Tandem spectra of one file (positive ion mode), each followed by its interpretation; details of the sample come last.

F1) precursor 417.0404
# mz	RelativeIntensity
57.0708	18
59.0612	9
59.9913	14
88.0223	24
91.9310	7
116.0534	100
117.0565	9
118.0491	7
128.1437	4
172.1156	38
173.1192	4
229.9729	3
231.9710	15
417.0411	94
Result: By mass alone: 59.0612 C2H7N2+, 57.0708 C4H9+. Tentative formulas, best first: C13H18N2NaO8S2+ (score 0.20, explains 83%). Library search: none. Elutes at 225 s.

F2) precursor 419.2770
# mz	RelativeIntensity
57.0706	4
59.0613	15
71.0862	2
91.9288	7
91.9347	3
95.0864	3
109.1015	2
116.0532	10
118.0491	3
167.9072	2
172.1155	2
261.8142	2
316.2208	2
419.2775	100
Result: The ion is C23H40NaO5+. Another ion of the same compound would help confirm this. Elutes at 225 s.

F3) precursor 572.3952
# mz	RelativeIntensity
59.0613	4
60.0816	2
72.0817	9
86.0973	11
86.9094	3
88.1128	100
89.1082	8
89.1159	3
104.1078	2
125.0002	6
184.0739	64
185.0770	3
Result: By mass alone: 89.1082 C4H13N2+, 88.1128 C5H14N+, 86.0973 C5H12N+, 72.0817 C4H10N+. No formula scored well. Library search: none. Elutes at 226 s.

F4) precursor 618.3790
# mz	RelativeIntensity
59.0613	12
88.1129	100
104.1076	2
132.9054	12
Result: By mass alone: 88.1129 C5H14N+, 59.0613 C2H7N2+. No formula scored well. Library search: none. Elutes at 227 s.

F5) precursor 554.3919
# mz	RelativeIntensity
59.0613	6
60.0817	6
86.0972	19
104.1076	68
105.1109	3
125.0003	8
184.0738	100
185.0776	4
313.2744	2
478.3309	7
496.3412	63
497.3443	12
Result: Likely formula C26H53N2O7P ([M+NH4]+, ion C26H57N3O7P+). Confidence 0.72. Elutes at 227 s.
Peak formulas, by exact mass: 496.3412: C24H51NO7P+; 478.3309: C24H49NO6P+; 125.0003: C2H6O4P+; 104.1076: C5H14NO+; 86.0972: C5H12N+; 60.0817: C3H10N+; 59.0613: C2H7N2+

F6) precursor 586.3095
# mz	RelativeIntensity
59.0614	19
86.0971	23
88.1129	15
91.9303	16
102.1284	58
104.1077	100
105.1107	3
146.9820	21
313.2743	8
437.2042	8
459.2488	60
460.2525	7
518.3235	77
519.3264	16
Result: By mass alone: 104.1077 C5H14NO+, 102.1284 C6H16N+, 88.1129 C5H14N+, 86.0971 C5H12N+, 59.0614 C2H7N2+. Commonly read as 104.1077 (choline), though other structures fit. No formula scored well. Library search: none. Elutes at 228 s.

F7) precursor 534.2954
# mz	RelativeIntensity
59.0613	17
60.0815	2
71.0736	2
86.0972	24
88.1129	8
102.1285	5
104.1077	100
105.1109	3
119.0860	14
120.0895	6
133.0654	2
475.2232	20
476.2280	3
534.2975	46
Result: Probably LPC 16:0, C24H50NO7P, as [M+K]+. Confidence 0.83. Elutes at 229 s.
Peak formulas, by exact mass: 534.2975: C24H50KNO7P+ precursor; 475.2232: C21H41KO7P+; 119.0860: C9H11+; 104.1077: C5H14NO+; 102.1285: C6H16N+; 88.1129: C5H14N+; 86.0972: C5H12N+

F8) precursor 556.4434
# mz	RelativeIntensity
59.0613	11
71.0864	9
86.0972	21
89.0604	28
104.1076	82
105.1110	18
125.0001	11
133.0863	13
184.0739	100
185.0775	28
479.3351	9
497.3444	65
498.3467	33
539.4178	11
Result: Precursor loses NH3 to 539.4178. By mass alone: 104.1076 C5H14NO+, 89.0604 C4H9O2+, 86.0972 C5H12N+, 71.0864 C5H11+, 59.0613 C2H7N2+. Commonly read as 104.1076 (choline), 89.0604 (polyethylene glycol unit), though other structures fit. No formula scored well. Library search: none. Elutes at 229 s.

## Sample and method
Organism: Homo sapiens
Mass spectrometer: Q-Exactive
Preparation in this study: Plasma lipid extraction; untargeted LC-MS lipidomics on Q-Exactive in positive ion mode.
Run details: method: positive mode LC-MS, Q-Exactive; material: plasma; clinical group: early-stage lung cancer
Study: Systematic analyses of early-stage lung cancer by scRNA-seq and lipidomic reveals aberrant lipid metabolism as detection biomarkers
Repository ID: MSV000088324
